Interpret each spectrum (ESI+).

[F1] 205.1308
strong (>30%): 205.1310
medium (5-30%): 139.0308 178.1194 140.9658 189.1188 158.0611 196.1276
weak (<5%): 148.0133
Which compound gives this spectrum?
Precursor loses HCN to 178.1194. Best ion formula, uncertain: C10H18N2NaO+. This scan alone may not settle the call. RT 177 s.

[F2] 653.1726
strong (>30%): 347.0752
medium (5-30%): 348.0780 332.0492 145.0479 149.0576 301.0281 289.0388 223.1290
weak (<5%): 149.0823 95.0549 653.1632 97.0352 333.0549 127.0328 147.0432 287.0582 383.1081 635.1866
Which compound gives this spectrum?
Ion C29H33O17+, likely [M+H]+ of C29H32O17; structure open. RT 177 s.
Structure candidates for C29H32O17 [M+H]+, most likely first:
  0.14 COc1cc(-c2oc3c(OC)c(O)cc(O)c3c(=O)c2OC2OC(COC(=O)CC(C)(O)CC(=O)O)C(O)C(O)C2O)ccc1O
  0.86 not listed

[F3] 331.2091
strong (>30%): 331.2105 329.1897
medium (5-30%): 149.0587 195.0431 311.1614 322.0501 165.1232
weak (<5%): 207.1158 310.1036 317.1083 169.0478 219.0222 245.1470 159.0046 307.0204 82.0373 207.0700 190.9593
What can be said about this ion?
Best ion formula, uncertain: C15H32NaO6+. Another ion of the same compound would help confirm this. RT 183 s.

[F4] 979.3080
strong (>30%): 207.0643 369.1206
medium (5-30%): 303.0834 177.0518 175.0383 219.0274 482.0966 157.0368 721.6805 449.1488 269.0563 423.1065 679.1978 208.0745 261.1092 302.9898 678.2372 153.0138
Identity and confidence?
Main product ions: 303.0834 C16H15O6+, 219.0274 C11H7O5+, 207.0643 C11H11O4+, 175.0383 C10H7O3+. Best ion formula, uncertain: C45H55O24+. RT 182 s.

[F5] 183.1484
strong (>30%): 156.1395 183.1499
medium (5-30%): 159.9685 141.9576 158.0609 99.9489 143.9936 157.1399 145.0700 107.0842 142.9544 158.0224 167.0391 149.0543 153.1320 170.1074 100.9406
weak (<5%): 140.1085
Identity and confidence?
Composition C10H19N2O+; not identified further. This scan alone may not settle the call. RT 177 s.

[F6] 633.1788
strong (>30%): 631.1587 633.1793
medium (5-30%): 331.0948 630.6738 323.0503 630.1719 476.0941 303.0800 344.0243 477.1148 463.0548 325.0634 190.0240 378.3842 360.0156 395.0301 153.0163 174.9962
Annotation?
Best ion formula, uncertain: C28H34NaO15+. RT 168 s.

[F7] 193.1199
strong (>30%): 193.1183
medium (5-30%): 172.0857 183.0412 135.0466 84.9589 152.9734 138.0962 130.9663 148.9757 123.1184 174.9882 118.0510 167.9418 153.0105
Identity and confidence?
Composition C10H18NaO2+; not identified further. Another ion of the same compound would help confirm this. RT 194 s.

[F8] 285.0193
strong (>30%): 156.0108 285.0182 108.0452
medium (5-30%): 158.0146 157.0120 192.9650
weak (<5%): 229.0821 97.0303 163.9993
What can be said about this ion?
[M+H]+ of C10H9ClN4O2S; probably Sulfaclozine, Nc1ccc(S(=O)(=O)Nc2cncc(Cl)n2)cc1 or a near isomer. This scan alone may not settle the call. RT 135 s.
Structure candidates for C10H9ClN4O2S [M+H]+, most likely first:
  0.30 Sulfachloropyridazine, Nc1ccc(S(=O)(=O)Nc2ccc(Cl)nn2)cc1
  0.30 Sulfaclozine, Nc1ccc(S(=O)(=O)Nc2cncc(Cl)n2)cc1
  0.40 not listed

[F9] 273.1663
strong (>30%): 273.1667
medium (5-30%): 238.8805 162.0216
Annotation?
Composition C12H26NaO5+; not identified further. Another ion of the same compound would help confirm this. RT 143 s.

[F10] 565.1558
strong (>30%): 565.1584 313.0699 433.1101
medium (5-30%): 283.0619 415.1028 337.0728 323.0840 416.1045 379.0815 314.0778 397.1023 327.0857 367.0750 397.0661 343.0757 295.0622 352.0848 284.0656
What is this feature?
Precursor loses C5H8O4 to 433.1101. Main product ions: 433.1101 C21H21O10+, 337.0728 C12H17O11+, 323.0840 C8H19O13+, 313.0699 C17H13O6+. [M+H]+ of C26H28O14; a weak lead is O=c1cc(-c2ccc(O)cc2)oc2c(C3OC(CO)C(O)C(O)C3OC3OC(CO)C(O)C3O)c(O)cc(O)c12 or something close to it. RT 138 s.
Structure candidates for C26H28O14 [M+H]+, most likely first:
  0.10 Isovitexin 2''-O-arabinoside, O=c1cc(-c2ccc(O)cc2)oc2cc(O)c(C3OC(CO)C(O)C(O)C3OC3OCC(O)C(O)C3O)c(O)c12
  0.06 O=c1cc(-c2ccc(O)cc2)oc2c(C3OC(CO)C(O)C(O)C3OC3OCC(O)C(O)C3O)c(O)cc(O)c12
  0.04 O=c1cc(-c2ccc(O)cc2)oc2c(C3OC(CO)C(O)C(O)C3OC3OC(CO)C(O)C3O)c(O)cc(O)c12
  0.80 not listed

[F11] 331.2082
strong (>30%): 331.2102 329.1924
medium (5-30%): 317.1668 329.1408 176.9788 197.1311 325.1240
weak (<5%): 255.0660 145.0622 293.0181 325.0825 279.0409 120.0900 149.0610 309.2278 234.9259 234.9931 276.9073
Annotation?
Composition C15H32NaO6+; not identified further. Another ion of the same compound would help confirm this. RT 182 s.

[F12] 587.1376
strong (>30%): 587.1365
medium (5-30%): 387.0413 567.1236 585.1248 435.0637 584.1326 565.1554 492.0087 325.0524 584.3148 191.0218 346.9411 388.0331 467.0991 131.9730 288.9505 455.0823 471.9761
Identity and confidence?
Composition C26H28NaO14+; not identified further. This scan alone may not settle the call. RT 137 s.

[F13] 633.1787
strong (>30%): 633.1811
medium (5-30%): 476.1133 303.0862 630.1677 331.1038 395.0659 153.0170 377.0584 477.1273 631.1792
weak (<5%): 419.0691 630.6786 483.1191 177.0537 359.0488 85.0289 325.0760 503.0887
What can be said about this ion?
[M+Na]+ of C28H34O15; probably COc1cc(C2CC(=O)c3c(O)cc(OC4OC(CO)C(O)C(O)C4OC4OC(C)C(O)C(O)C4O)cc3O2)ccc1O or a near isomer. RT 167 s.
Structure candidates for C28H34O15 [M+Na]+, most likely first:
  0.30 Hesperidin, COc1ccc(C2CC(=O)c3c(O)cc(OC4OC(COC5OC(C)C(O)C(O)C5O)C(O)C(O)C4O)cc3O2)cc1O
  0.09 Neohesperidin, COc1ccc(C2CC(=O)c3c(O)cc(OC4OC(CO)C(O)C(O)C4OC4OC(C)C(O)C(O)C4O)cc3O2)cc1O
  0.07 Clematin, COc1cc(C2CC(=O)c3c(O)cc(OC4OC(COC5OC(C)C(O)C(O)C5O)C(O)C(O)C4O)cc3O2)ccc1O
  0.05 COc1cc(C2CC(=O)c3c(O)cc(OC4OC(CO)C(O)C(O)C4OC4OC(C)C(O)C(O)C4O)cc3O2)ccc1O
  0.04 COc1ccc(C=CC(=O)c2c(O)cc(OC3OC(CO)C(O)C(O)C3OC3OC(C)C(O)C(O)C3O)cc2O)cc1O
  0.45 not listed

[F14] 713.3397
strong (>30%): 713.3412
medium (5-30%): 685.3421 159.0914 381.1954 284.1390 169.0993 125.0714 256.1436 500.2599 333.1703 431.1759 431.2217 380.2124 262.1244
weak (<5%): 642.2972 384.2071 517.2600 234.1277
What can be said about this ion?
Precursor loses CO to 685.3421. Ion C37H45N8O7+, likely [M+H]+ of C37H44N8O7; structure open. This scan alone may not settle the call. RT 234 s.
Structure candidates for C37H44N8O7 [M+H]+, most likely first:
  0.19 CC1NC(=O)CNC(=O)CNC(=O)C(Cc2ccccc2)NC(=O)C(Cc2c[nH]c3ccccc23)NC(=O)C2CCCN2C(=O)C2CCCN2C1=O (in silico)
  0.81 not listed

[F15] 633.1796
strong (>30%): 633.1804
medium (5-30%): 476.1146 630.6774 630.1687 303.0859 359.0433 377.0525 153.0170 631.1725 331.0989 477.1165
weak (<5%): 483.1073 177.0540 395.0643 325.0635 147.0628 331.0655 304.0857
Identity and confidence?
[M+Na]+ of C28H34O15; probably COc1cc(C2CC(=O)c3c(O)cc(OC4OC(CO)C(O)C(O)C4OC4OC(C)C(O)C(O)C4O)cc3O2)ccc1O or a near isomer. RT 166 s.
Structure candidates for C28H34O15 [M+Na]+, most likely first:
  0.30 Hesperidin, COc1ccc(C2CC(=O)c3c(O)cc(OC4OC(COC5OC(C)C(O)C(O)C5O)C(O)C(O)C4O)cc3O2)cc1O
  0.09 Neohesperidin, COc1ccc(C2CC(=O)c3c(O)cc(OC4OC(CO)C(O)C(O)C4OC4OC(C)C(O)C(O)C4O)cc3O2)cc1O
  0.07 Clematin, COc1cc(C2CC(=O)c3c(O)cc(OC4OC(COC5OC(C)C(O)C(O)C5O)C(O)C(O)C4O)cc3O2)ccc1O
  0.05 COc1cc(C2CC(=O)c3c(O)cc(OC4OC(CO)C(O)C(O)C4OC4OC(C)C(O)C(O)C4O)cc3O2)ccc1O
  0.04 COc1ccc(C=CC(=O)c2c(O)cc(OC3OC(CO)C(O)C(O)C3OC3OC(C)C(O)C(O)C3O)cc2O)cc1O
  0.45 not listed

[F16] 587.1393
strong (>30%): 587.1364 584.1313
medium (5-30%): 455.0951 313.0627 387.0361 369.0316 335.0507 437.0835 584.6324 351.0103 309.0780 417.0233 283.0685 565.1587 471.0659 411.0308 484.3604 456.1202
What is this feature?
Precursor loses C5H8O4 to 455.0951. Best ion formula, uncertain: C26H28NaO14+. This scan alone may not settle the call. RT 135 s.

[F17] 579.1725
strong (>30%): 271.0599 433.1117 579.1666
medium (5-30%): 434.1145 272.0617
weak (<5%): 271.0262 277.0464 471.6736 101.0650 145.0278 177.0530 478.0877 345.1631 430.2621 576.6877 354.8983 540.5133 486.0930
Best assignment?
Precursor loses C6H10O4 to 433.1117. Main product ions: 433.1117 C21H21O10+, 271.0599 C15H11O5+. [M+H]+ of C27H30O14; a weak lead is Isorhoifolin, CC1OC(OCC2OC(Oc3cc(O)c4c(=O)cc(-c5ccc(O)cc5)oc4c3)C(O)C(O)C2O)C(O)C(O)C1O or something close to it. RT 161 s.
Structure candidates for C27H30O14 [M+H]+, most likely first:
  0.65 Isorhoifolin, CC1OC(OCC2OC(Oc3cc(O)c4c(=O)cc(-c5ccc(O)cc5)oc4c3)C(O)C(O)C2O)C(O)C(O)C1O
  0.35 not listed

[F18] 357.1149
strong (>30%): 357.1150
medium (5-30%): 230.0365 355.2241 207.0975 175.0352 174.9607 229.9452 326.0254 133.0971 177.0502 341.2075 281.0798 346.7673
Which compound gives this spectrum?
Precursor loses C6H12O6 to 177.0502. Composition C14H22NaO9+; not identified further. Another ion of the same compound would help confirm this. RT 122 s.

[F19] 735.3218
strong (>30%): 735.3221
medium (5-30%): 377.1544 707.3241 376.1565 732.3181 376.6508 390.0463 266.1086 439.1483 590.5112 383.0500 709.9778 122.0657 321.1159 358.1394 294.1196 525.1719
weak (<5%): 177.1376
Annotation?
Precursor loses CO to 707.3241. [M+Na]+ of C37H44N8O7; a weak lead is Citrusin II, CC1NC(=O)C2CCCN2C(=O)CNC(=O)CNC(=O)C(Cc2c[nH]c3ccccc23)NC(=O)C(Cc2ccccc2)NC(=O)C2CCCN2C1=O or something close to it. This scan alone may not settle the call. RT 236 s.

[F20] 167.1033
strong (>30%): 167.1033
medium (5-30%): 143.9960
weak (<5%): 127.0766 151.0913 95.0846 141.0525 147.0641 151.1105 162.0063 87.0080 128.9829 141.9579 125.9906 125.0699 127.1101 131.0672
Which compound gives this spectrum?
Best ion formula, uncertain: C6H11N6+. This scan alone may not settle the call. RT 120 s.

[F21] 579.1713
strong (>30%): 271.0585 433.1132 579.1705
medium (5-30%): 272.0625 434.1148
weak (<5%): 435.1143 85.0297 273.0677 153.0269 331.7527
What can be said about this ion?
Precursor loses C6H10O4 to 433.1132. [M+H]+ of C27H30O14; a weak lead is Isorhoifolin, CC1OC(OCC2OC(Oc3cc(O)c4c(=O)cc(-c5ccc(O)cc5)oc4c3)C(O)C(O)C2O)C(O)C(O)C1O or something close to it. RT 160 s.
Structure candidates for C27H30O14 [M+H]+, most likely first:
  0.68 Isorhoifolin, CC1OC(OCC2OC(Oc3cc(O)c4c(=O)cc(-c5ccc(O)cc5)oc4c3)C(O)C(O)C2O)C(O)C(O)C1O
  0.32 not listed

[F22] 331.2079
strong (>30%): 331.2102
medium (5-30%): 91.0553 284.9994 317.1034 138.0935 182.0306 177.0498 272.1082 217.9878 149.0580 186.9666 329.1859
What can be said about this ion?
Composition C15H32NaO6+; not identified further. Another ion of the same compound would help confirm this. RT 180 s.

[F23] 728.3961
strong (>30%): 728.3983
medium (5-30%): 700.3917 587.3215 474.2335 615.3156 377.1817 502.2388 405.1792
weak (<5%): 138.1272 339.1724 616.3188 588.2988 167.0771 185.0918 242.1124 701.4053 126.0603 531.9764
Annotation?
Best ion formula, uncertain: C36H54N7O9+. RT 233 s.
Structure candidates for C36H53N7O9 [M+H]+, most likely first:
  0.22 CC(C)CC1NC(=O)C(Cc2ccc(O)cc2)NC(=O)CNC(=O)C(CO)NC(=O)C2CCCN2C(=O)C2CCCN2C(=O)C(CC(C)C)NC1=O
  0.12 Citrusin III, CC(C)CC1NC(=O)C2CCCN2C(=O)C(CO)NC(=O)CNC(=O)C(Cc2ccc(O)cc2)NC(=O)C2CCCN2C(=O)C(CC(C)C)NC1=O
  0.66 not listed

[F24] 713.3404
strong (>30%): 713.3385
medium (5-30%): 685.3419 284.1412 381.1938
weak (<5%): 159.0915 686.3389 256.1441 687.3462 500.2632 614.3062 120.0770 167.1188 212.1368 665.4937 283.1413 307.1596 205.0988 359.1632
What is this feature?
Precursor loses CO to 685.3419. Ion C37H45N8O7+, likely [M+H]+ of C37H44N8O7; structure open. This scan alone may not settle the call. RT 236 s.
Structure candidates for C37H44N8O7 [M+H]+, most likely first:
  0.19 CC1NC(=O)CNC(=O)CNC(=O)C(Cc2ccccc2)NC(=O)C(Cc2c[nH]c3ccccc23)NC(=O)C2CCCN2C(=O)C2CCCN2C1=O (in silico)
  0.81 not listed

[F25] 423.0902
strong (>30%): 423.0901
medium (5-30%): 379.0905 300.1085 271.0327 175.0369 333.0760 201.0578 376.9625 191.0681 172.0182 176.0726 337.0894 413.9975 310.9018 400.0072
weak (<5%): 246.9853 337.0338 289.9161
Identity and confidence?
Precursor loses C3H2O3 to 337.0894. Best ion formula, uncertain: C17H20NaO11+. This scan alone may not settle the call. RT 148 s.

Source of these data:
Sample origin: Citrus sinensis
Instrument: maXis 4G
Extract: ethanol (100%)
Material: leaf
Project: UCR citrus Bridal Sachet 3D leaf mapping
